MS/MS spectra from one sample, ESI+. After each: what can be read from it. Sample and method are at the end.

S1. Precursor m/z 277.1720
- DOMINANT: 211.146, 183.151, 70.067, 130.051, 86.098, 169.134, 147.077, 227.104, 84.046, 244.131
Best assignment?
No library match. Formula: undetermined. Low-mass fragments fit 86.098 C5H12N+, 84.046 C4H6NO+. Possible markers: 86.098 (leucine or isoleucine immonium), 84.046 (glutamate or glutamine fragment). It comes off at 162 s.

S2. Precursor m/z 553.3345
- DOMINANT: 244.130 [C10H18N3O4+], 245.115
- INTERMEDIATE: 211.145 [C11H19N2O2+], 147.077 [C5H11N2O3+], 183.150 [C10H19N2O+], 136.077 [C8H10NO+], 553.334 [C26H45N6O7+ precursor], 70.067 [C4H8N+], 120.082 [C8H10N+], 227.104
What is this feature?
[M+H]+ of C26H44N6O7; a weak lead is CC(C)CC(N)C(=O)N1CCCC1C(=O)NC(C(=O)N1CCCC1C(=O)NC(CCC(N)=O)C(=O)O)C(C)C or something close to it. It comes off at 163 s.
Structure candidates for C26H44N6O7 [M+H]+, most likely first: CC(C)CC(N)C(=O)N1CCCC1C(=O)NC(C(=O)N1CCCC1C(=O)NC(CCC(N)=O)C(=O)O)C(C)C: 0.58 | CCC(C)C(N)C(=O)N1CCCC1C(=O)NC(C(=O)N1CCCC1C(=O)NC(CCC(N)=O)C(=O)O)C(C)C (in silico): 0.05 | other: 0.37

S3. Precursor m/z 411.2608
- DOMINANT: 153.103 [C8H13N2O+], 215.140 [C10H19N2O3+], 169.135 [C9H17N2O+], 298.177 [C14H24N3O4+], 197.130 [C10H17N2O2+], 181.098 [C9H13N2O2+]
- INTERMEDIATE: 70.067, 141.140 [C8H17N2+], 154.107, 112.114 [C7H14N+]
What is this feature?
Ion C20H35N4O5+, likely [M+H]+ of C20H34N4O5; structure open. It comes off at 166 s.

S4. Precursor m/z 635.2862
- DOMINANT: 341.183, 244.130
- INTERMEDIATE: 342.187, 147.078 [C5H11N2O3+], 86.098 [C5H12N+], 357.214, 133.062 [C4H9N2O3+], 267.117, 245.131, 392.164
Annotation?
Ion C29H43N6O8S+, likely [M+H]+ of C29H42N6O8S; structure open. It comes off at 167 s.
Structure candidates for C29H42N6O8S [M+H]+, most likely first: CS(=O)CCC(N)C(=O)NC(Cc1ccccc1)C(=O)N1CCCC1C(=O)N1CCCC1C(=O)NC(CCC(N)=O)C(=O)O (in silico): 0.10 | other: 0.90

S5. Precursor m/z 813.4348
- DOMINANT: 312.192, 528.303, 597.325, 318.167, 217.119 [C9H17N2O4+], 211.145, 183.150 [C10H19N2O+], 529.303
- INTERMEDIATE: 813.436 [C36H61N8O13+ precursor], 230.115
What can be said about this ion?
Ion C36H61N8O13+, likely [M+H]+ of C36H60N8O13; structure open. It comes off at 168 s.

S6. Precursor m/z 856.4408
- DOMINANT: 643.331, 397.209, 284.125, 644.333, 496.277
- INTERMEDIATE: 369.215, 856.443 [C37H62N9O14+ precursor], 610.322, 497.236, 186.126 [C8H16N3O2+]
Identity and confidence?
Ion C37H62N9O14+, likely [M+H]+ of C37H61N9O14; structure open. Class: Carboxylic acids and derivatives. It comes off at 168 s.
Structure candidates for C37H61N9O14 [M+H]+, most likely first: CCC(C)C(NC(=O)C(CCC(=O)O)NC(=O)CNC(=O)C1CCCN1C(=O)C(NC(=O)C(N)CC(N)=O)C(C)C)C(=O)NC(C(=O)NC(CCC(=O)O)C(=O)O)C(C)C (in silico): 0.07 | CC(C)CC(NC(=O)C(CCC(=O)O)NC(=O)CNC(=O)C1CCCN1C(=O)C(NC(=O)C(N)CC(N)=O)C(C)C)C(=O)NC(C(=O)NC(CCC(=O)O)C(=O)O)C(C)C (in silico): 0.04 | other: 0.89

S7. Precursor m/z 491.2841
- DOMINANT: 229.156 [C11H21N2O3+], 136.077 [C8H10NO+], 70.067 [C4H8N+]
- INTERMEDIATE: 227.103 [C10H15N2O4+], 344.184 [C15H26N3O6+], 199.109 [C9H15N2O3+], 235.145 [C13H19N2O2+], 120.082 [C8H10N+], 183.150 [C10H19N2O+], 229.121 [C10H17N2O4+]
What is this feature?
Ion C25H39N4O6+, likely [M+H]+ of C25H38N4O6; structure open. It comes off at 178 s.
Structure candidates for C25H38N4O6 [M+H]+, most likely first: tyrosyl-l-valyl-l-prolyl-l-leucine, CC(C)CC(NC(=O)C1CCCN1C(=O)C(NC(=O)C(N)Cc1ccc(O)cc1)C(C)C)C(=O)O: 0.18 | CCC(C)C(NC(=O)C1CCCN1C(=O)C(NC(=O)C(N)Cc1ccc(O)cc1)C(C)C)C(=O)O (in silico): 0.03 | other: 0.79

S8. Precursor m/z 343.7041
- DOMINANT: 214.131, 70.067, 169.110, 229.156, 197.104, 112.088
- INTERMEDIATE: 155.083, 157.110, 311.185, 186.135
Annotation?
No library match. Formula: undetermined. Low-mass fragments fit 70.067 C4H8N+. Possible markers: 70.067 (proline immonium). It comes off at 181 s.

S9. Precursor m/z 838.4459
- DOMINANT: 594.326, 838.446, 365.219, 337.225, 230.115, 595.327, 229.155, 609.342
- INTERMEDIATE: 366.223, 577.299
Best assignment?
[M+H]+ of C41H59N9O10; a weak lead is CCC(C)C(NC(=O)C1CCCN1C(=O)CNC(=O)C1CCCN1C(=O)C(Cc1ccccc1)NC(=O)C1CCCN1)C(=O)N1CCCC1C(=O)NC(CC(N)=O)C(=O)O or something close to it. Class: Peptidomimetics. It comes off at 183 s.
Structure candidates for C41H59N9O10 [M+H]+, most likely first: CCC(C)C(NC(=O)C1CCCN1C(=O)CNC(=O)C1CCCN1C(=O)C(Cc1ccccc1)NC(=O)C1CCCN1)C(=O)N1CCCC1C(=O)NC(CC(N)=O)C(=O)O: 0.50 | CC(C)CC(NC(=O)C1CCCN1C(=O)CNC(=O)C1CCCN1C(=O)C(Cc1ccccc1)NC(=O)C1CCCN1)C(=O)N1CCCC1C(=O)NC(CC(N)=O)C(=O)O (in silico): 0.05 | other: 0.45

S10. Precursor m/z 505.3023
- DOMINANT: 229.156 [C11H21N2O3+], 136.077 [C8H10NO+]
- INTERMEDIATE: 230.158, 249.161 [C14H21N2O2+], 70.067, 86.098 [C5H12N+], 183.150 [C10H19N2O+]
- MINOR: 137.080, 250.164
Best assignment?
[M+H]+ of C26H40N4O6; a weak lead is CCC(C)C(NC(=O)C1CCCN1C(=O)C(NC(=O)C(N)Cc1ccc(O)cc1)C(C)CC)C(=O)O or something close to it. Class: Polypeptides. It comes off at 184 s.
Structure candidates for C26H40N4O6 [M+H]+, most likely first: CCC(C)C(NC(=O)C1CCCN1C(=O)C(NC(=O)C(N)Cc1ccc(O)cc1)C(C)CC)C(=O)O: 0.38 | CCC(C)C(NC(=O)C1CCCN1C(=O)C(CC(C)C)NC(=O)C(N)Cc1ccc(O)cc1)C(=O)O (in silico): 0.03 | CCC(C)C(NC(=O)C(N)Cc1ccc(O)cc1)C(=O)N1CCCC1C(=O)NC(CC(C)C)C(=O)O (in silico): 0.03 | other: 0.56

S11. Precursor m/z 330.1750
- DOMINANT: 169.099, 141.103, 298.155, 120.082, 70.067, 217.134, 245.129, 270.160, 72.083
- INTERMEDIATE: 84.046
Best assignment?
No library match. Formula: undetermined. Low-mass fragments fit 120.082 C8H10N+, 84.046 C4H6NO+, 72.083 C4H10N+, 70.067 C4H8N+. Possible markers: 120.082 (phenylalanine immonium), 84.046 (glutamate or glutamine fragment), 70.067 (proline immonium). It comes off at 184 s.

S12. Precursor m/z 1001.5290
- DOMINANT: 1001.529 [C47H73N10O14+ precursor], 581.366, 730.377, 787.399, 421.172, 617.293, 292.130, 731.381
- INTERMEDIATE: 582.369, 215.140 [C10H19N2O3+]
Annotation?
Ion C47H73N10O14+, likely [M+H]+ of C47H72N10O14; structure open. Class: Carboxylic acids and derivatives. It comes off at 186 s.
Structure candidates for C47H72N10O14 [M+H]+, most likely first: CC(C)CC(NC(=O)C(NC(=O)C1CCCN1C(=O)C(CCC(=O)O)NC(=O)C(CCC(N)=O)NC(=O)C(N)Cc1ccc(O)cc1)C(C)C)C(=O)NCC(=O)N1CCCC1C(=O)NC(C(=O)O)C(C)C: 0.43 | other: 0.57

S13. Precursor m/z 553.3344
- DOMINANT: 326.209 [C16H28N3O4+], 229.156 [C11H21N2O3+]
- INTERMEDIATE: 200.141 [C9H18N3O2+], 327.211, 230.158, 228.135 [C10H18N3O3+], 263.139, 360.192
- MINOR: 70.067, 126.056
What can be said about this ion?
[M+H]+ of C26H44N6O7; a weak lead is CCC(C)C(NC(=O)C(N)CC(N)=O)C(=O)N1CCCC1C(=O)N1CCCC1C(=O)NC(CC(C)C)C(=O)O or something close to it. Class: Polypeptides. It comes off at 186 s.
Structure candidates for C26H44N6O7 [M+H]+, most likely first: CCC(C)C(NC(=O)C(N)CC(N)=O)C(=O)N1CCCC1C(=O)N1CCCC1C(=O)NC(CC(C)C)C(=O)O: 0.30 | CCC(C)C(NC(=O)C1CCCN1C(=O)C1CCCN1C(=O)C(NC(=O)C(N)CC(N)=O)C(C)CC)C(=O)O (in silico): 0.10 | other: 0.60

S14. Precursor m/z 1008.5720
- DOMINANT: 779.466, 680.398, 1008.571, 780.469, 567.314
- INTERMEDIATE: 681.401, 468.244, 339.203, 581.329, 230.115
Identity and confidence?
[M+H]+ of C46H77N11O14; a weak lead is CCC(C)C(NC(=O)C(CCC(=O)O)NC(=O)C(CC(C)C)NC(=O)C(CCC(N)=O)NC(=O)C1CCCN1C(=O)C(N)C(C)C)C(=O)NC(C(=O)N1CCCC1C(=O)NC(CC(N)=O)C(=O)O)C(C)C or something close to it. It comes off at 187 s.
Structure candidates for C46H77N11O14 [M+H]+, most likely first: CCC(C)C(NC(=O)C(CCC(=O)O)NC(=O)C(CC(C)C)NC(=O)C(CCC(N)=O)NC(=O)C1CCCN1C(=O)C(N)C(C)C)C(=O)NC(C(=O)N1CCCC1C(=O)NC(CC(N)=O)C(=O)O)C(C)C: 0.64 | other: 0.36

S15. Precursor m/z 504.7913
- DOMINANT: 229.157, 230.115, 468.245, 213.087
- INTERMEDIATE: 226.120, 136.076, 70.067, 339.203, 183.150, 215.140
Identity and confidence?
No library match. Formula: undetermined. Low-mass fragments fit 70.067 C4H8N+. Possible markers: 70.067 (proline immonium). It comes off at 188 s.

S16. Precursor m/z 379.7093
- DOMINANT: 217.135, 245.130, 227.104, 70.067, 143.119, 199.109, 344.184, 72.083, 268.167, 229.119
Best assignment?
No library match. Formula: undetermined. It comes off at 190 s.

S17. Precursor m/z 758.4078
- DOMINANT: 344.183, 588.302, 227.104
- INTERMEDIATE: 217.134 [C13H17N2O+], 345.186, 245.129 [C14H17N2O2+], 268.167 [C13H22N3O3+], 589.306, 758.410 [C37H56N7O10+ precursor], 199.109 [C9H15N2O3+]
Best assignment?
Ion C37H56N7O10+, likely [M+H]+ of C37H55N7O10; structure open. Class: Carboxylic acids and derivatives. It comes off at 192 s.
Structure candidates for C37H55N7O10 [M+H]+, most likely first: CC(NC(=O)C(N)C(C)C)C(=O)N1CCCC1C(=O)NC(Cc1ccccc1)C(=O)N1CCCC1C(=O)NC(CCC(=O)O)C(=O)NC(C(=O)O)C(C)C (in silico): 0.22 | other: 0.78

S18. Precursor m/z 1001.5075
- DOMINANT: 1001.508 [C50H69N10O12+ precursor], 594.325
- INTERMEDIATE: 365.219, 337.224, 772.402, 595.328, 230.113, 741.393, 229.157 [C11H21N2O3+], 773.406
Best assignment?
[M+H]+ of C50H68N10O12; a weak lead is CCC(C)C(NC(=O)C1CCCN1C(=O)CNC(=O)C1CCCN1C(=O)C(Cc1ccccc1)NC(=O)C1CCCN1C(=O)C(N)Cc1ccc(O)cc1)C(=O)N1CCCC1C(=O)NC(CC(N)=O)C(=O)O or something close to it. Class: Carboxylic acids and derivatives. It comes off at 192 s.
Structure candidates for C50H68N10O12 [M+H]+, most likely first: CCC(C)C(NC(=O)C1CCCN1C(=O)CNC(=O)C1CCCN1C(=O)C(Cc1ccccc1)NC(=O)C1CCCN1C(=O)C(N)Cc1ccc(O)cc1)C(=O)N1CCCC1C(=O)NC(CC(N)=O)C(=O)O: 0.38 | other: 0.62

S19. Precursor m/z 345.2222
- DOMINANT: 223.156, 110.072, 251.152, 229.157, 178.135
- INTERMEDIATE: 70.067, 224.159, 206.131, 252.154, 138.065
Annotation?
Probably not a sample metabolite as such: magnesium adduct ion, MgC13H34N2O5Na+. It comes off at 193 s.

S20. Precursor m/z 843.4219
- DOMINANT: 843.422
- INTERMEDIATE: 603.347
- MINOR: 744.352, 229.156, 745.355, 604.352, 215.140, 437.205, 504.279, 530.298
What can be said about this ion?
Ion C38H60N8NaO12+, likely [M+Na]+ of C38H60N8O12; structure open. This ion alone may not settle the call. It comes off at 194 s.

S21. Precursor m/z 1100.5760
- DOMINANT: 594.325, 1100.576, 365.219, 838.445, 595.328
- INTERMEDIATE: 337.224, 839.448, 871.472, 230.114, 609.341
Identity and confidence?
Ion formula C55H78N11O13+; adduct and structure open. Class: Carboxylic acids and derivatives. It comes off at 197 s.

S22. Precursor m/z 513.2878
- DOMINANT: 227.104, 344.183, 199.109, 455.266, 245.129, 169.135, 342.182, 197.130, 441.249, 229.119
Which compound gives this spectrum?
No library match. Formula: undetermined. It comes off at 198 s.

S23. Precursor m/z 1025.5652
- DOMINANT: 1025.566 [C50H77N10O13+ precursor], 682.392, 683.395, 583.325
- INTERMEDIATE: 926.497, 554.335, 344.183, 197.130 [C10H17N2O2+], 455.265, 169.135 [C9H17N2O+]
Annotation?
Ion formula probably C50H77N10O13+. It comes off at 200 s.

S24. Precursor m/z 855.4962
- DOMINANT: 360.193, 397.245, 496.313
- INTERMEDIATE: 361.196, 298.178, 263.140, 855.498 [C43H67N8O10+ precursor], 497.316, 341.182, 296.198 [C15H26N3O3+]
Identity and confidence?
[M+H]+ of C43H66N8O10; a weak lead is CC(C)C(NC(=O)C(NC(=O)C1CCCN1C(=O)C(N)C(C)O)C(C)C)C(=O)NC(C(=O)N1CCCC1C(=O)N1CCCC1C(=O)NC(Cc1ccccc1)C(=O)O)C(C)C or something close to it. Class: Polypeptides. It comes off at 201 s.
Structure candidates for C43H66N8O10 [M+H]+, most likely first: CC(C)C(NC(=O)C(NC(=O)C1CCCN1C(=O)C(N)C(C)O)C(C)C)C(=O)NC(C(=O)N1CCCC1C(=O)N1CCCC1C(=O)NC(Cc1ccccc1)C(=O)O)C(C)C: 0.60 | other: 0.40

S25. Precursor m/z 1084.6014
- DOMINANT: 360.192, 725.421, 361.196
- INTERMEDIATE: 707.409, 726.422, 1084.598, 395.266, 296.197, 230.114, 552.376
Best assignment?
[M+H]+ of C52H81N11O14; a weak lead is CC(C)C(NC(=O)C(NC(=O)C1CCCN1C(=O)C(NC(=O)C(CCC(N)=O)NC(=O)C(N)C(C)O)C(C)O)C(C)C)C(=O)NC(C(=O)N1CCCC1C(=O)N1CCCC1C(=O)NC(Cc1ccccc1)C(=O)O)C(C)C or something close to it. Class: Carboxylic acids and derivatives. It comes off at 202 s.
Structure candidates for C52H81N11O14 [M+H]+, most likely first: CC(C)C(NC(=O)C(NC(=O)C1CCCN1C(=O)C(NC(=O)C(CCC(N)=O)NC(=O)C(N)C(C)O)C(C)O)C(C)C)C(=O)NC(C(=O)N1CCCC1C(=O)N1CCCC1C(=O)NC(Cc1ccccc1)C(=O)O)C(C)C: 0.15 | other: 0.85

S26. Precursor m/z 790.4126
- DOMINANT: 790.414 [C41H56N7O9+ precursor], 229.155, 383.230, 286.177, 261.124 [C14H17N2O3+]
- INTERMEDIATE: 230.114, 530.294, 183.151 [C10H19N2O+], 233.130 [C13H17N2O2+], 217.133
Identity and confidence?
[M+H]+ of C41H55N7O9; a weak lead is CCC(C)C(NC(=O)C1CCCN1C(=O)CNC(=O)C1CCCN1C(=O)C(Cc1ccccc1)NC(=O)C1CCCN1C(=O)C(N)Cc1ccc(O)cc1)C(=O)O or something close to it. It comes off at 202 s.
Structure candidates for C41H55N7O9 [M+H]+, most likely first: CCC(C)C(NC(=O)C1CCCN1C(=O)CNC(=O)C1CCCN1C(=O)C(Cc1ccccc1)NC(=O)C1CCCN1C(=O)C(N)Cc1ccc(O)cc1)C(=O)O: 0.70 | other: 0.30

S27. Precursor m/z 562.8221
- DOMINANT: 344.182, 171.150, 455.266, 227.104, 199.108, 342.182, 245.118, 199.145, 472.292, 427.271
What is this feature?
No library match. Formula: undetermined. It comes off at 205 s.

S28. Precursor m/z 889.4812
- DOMINANT: 383.230, 627.351, 229.155
- INTERMEDIATE: 384.233, 889.482 [C46H65N8O10+ precursor], 245.129, 286.177 [C13H24N3O4+], 628.353, 217.135 [C13H17N2O+], 263.140
Which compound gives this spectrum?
[M+H]+ of C46H64N8O10; a weak lead is CCC(C)C(NC(=O)C1CCCN1C(=O)CNC(=O)C1CCCN1C(=O)C(Cc1ccccc1)NC(=O)C1CCCN1C(=O)C(Cc1ccc(O)cc1)NC(=O)C(N)C(C)C)C(=O)O or something close to it. Class: Carboxylic acids and derivatives. It comes off at 205 s.
Structure candidates for C46H64N8O10 [M+H]+, most likely first: CCC(C)C(NC(=O)C1CCCN1C(=O)CNC(=O)C1CCCN1C(=O)C(Cc1ccccc1)NC(=O)C1CCCN1C(=O)C(Cc1ccc(O)cc1)NC(=O)C(N)C(C)C)C(=O)O: 0.38 | other: 0.62

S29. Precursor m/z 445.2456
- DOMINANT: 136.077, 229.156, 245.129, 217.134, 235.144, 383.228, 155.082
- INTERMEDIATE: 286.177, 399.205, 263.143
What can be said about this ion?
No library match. Formula: undetermined. Mass differences fit C2H6O to 399.205. It comes off at 206 s.

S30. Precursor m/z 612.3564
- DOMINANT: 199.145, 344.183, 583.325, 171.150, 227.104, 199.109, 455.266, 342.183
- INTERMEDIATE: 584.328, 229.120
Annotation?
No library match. Formula: undetermined. It comes off at 211 s.

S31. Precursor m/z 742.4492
- DOMINANT: 441.308, 211.146 [C11H19N2O2+], 183.150 [C10H19N2O+], 742.450 [C38H60N7O8+ precursor], 155.082 [C7H11N2O2+], 324.228, 231.171 [C11H23N2O3+], 512.286, 625.372 [C33H49N6O6+], 399.204
What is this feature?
[M+H]+ of C38H59N7O8; a weak lead is CCC(C)C(NC(=O)C1CCCN1C(=O)C(Cc1ccccc1)NC(=O)C1CCCN1C(=O)CN)C(=O)NC(CC(C)C)C(=O)NC(C(=O)O)C(C)C or something close to it. Class: Polypeptides. It comes off at 212 s.
Structure candidates for C38H59N7O8 [M+H]+, most likely first: CCC(C)C(NC(=O)C(NC(=O)C1CCCN1C(=O)C(Cc1ccccc1)NC(=O)C1CCCN1C(=O)CN)C(C)CC)C(=O)NC(C(=O)O)C(C)C: 0.30 | CCC(C)C(NC(=O)C1CCCN1C(=O)C(Cc1ccccc1)NC(=O)C1CCCN1C(=O)CN)C(=O)NC(CC(C)C)C(=O)NC(C(=O)O)C(C)C: 0.25 | other: 0.45

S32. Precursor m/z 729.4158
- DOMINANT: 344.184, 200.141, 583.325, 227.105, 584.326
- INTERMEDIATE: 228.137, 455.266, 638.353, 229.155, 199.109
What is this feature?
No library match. Formula: undetermined. Mass differences fit C3H9NO2 to 638.353. It comes off at 222 s.

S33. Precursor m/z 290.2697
- DOMINANT: 242.250 [C15H32NO+], 290.270 [C16H36NO3+ precursor]
- INTERMEDIATE: 243.252, 88.076 [C4H10NO+], 118.088 [C5H12NO2+]
Which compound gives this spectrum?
Ion C16H36NO3+, likely [M+H]+ of C16H35NO3; structure open. Class: Organonitrogen compounds. It comes off at 252 s.
Structure candidates for C16H35NO3 [M+H]+, most likely first: N,N-bis(2-hydroxyethyl)dodecan-1-amine oxide, CCCCCCCCCCCC[N+]([O-])(CCO)CCO: 0.46 | other: 0.54

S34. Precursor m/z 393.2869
- DOMINANT: 376.260 [C21H34N3O3+]
- INTERMEDIATE: 377.264, 302.187, 292.203 [C16H26N3O2+], 293.188 [C16H25N2O3+], 209.130 [C11H17N2O2+]
- MINOR: 378.266, 303.191, 275.176
Identity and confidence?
[M+NH4]+ of C21H33N3O3; best candidate, uncertain: CC(C)(C)C(=O)Nc1cc(NC(=O)C(C)(C)C)cc(NC(=O)C(C)(C)C)c1. Class: Benzene and substituted derivatives. It comes off at 270 s.
Structure candidates for C21H33N3O3 [M+NH4]+, most likely first: CC(C)(C)C(=O)Nc1cc(NC(=O)C(C)(C)C)cc(NC(=O)C(C)(C)C)c1: 0.67 | N-[3,5-bis(2-methylbutanoylamino)phenyl]-2-methylbutanamide, CCC(C)C(=O)Nc1cc(NC(=O)C(C)CC)cc(NC(=O)C(C)CC)c1: 0.05 | other: 0.28

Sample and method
Organism or sample type: Akkermansia muciniphila
Instrument: impact HD
Study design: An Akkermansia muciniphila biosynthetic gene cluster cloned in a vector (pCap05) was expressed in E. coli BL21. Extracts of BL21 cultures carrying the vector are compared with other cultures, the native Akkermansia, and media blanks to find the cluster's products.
Extract: methanol-water (4:1)
Dataset: Akkermansia muciniphila BGC cloned vector
Accession: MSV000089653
